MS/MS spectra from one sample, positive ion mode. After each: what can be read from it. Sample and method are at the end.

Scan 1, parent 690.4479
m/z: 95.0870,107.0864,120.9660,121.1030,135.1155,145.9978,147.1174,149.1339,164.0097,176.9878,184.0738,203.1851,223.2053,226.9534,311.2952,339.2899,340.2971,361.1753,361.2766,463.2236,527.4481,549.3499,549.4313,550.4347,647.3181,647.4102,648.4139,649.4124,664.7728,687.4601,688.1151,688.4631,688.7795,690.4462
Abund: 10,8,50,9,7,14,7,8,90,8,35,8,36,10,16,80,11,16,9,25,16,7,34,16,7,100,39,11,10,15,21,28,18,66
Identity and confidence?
Ion formula probably C37H66NNaO7P+. Class: Glycerophospholipids. Confidence 0.76. RT = 9.3 min.
Assigned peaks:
690.4462 precursor
647.4102 C35H61NaO7P+ (loss of C2H5N)
549.3499 C35H50O3P+
463.2236 C23H37NaO6P+
361.2766 C23H37O3+
361.1753 C15H31NaO6P+
340.2971 C22H39NNa+
311.2952 C20H39O2+
164.0097 C2H8NNaO4P+
149.1339 C11H17+
147.1174 C11H15+
145.9978 C2H6NNaO3P+
107.0864 C8H11+

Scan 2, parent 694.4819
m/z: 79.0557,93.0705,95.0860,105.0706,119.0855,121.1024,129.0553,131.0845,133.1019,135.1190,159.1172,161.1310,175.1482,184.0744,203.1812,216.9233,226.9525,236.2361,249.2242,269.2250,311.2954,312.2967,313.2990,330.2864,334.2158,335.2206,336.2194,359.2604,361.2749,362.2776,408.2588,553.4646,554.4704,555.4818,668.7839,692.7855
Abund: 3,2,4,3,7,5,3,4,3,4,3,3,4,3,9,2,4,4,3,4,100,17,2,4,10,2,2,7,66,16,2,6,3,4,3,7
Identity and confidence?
Ion formula probably C39H69NO7P+. Confidence 0.56. RT = 9.4 min.
Assigned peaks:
555.4818 C37H63O3+
553.4646 C37H61O3+
361.2749 C23H37O3+
359.2604 C23H35O3+
334.2158 C16H33NO4P+
311.2954 C20H39O2+
203.1812 C15H23+
175.1482 C13H19+
121.1024 C9H13+
119.0855 C9H11+
95.0860 C7H11+

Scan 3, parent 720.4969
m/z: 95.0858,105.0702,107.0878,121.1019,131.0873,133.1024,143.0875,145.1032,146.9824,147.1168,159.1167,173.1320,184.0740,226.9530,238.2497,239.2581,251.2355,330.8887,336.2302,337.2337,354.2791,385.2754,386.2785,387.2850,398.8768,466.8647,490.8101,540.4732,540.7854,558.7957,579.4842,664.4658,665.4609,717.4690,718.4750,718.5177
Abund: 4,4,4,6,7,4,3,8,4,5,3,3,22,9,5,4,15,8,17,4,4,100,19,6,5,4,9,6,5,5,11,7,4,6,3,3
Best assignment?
Unknown. RT = 9.7 min

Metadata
Source: Mus musculus
MS platform: impact
Preparation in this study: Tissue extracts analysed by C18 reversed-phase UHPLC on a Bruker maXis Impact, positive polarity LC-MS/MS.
Treatment: GBS colonization
Material: vagina
Method: C18 RP-UHPLC positive maXis Impact
Keywords: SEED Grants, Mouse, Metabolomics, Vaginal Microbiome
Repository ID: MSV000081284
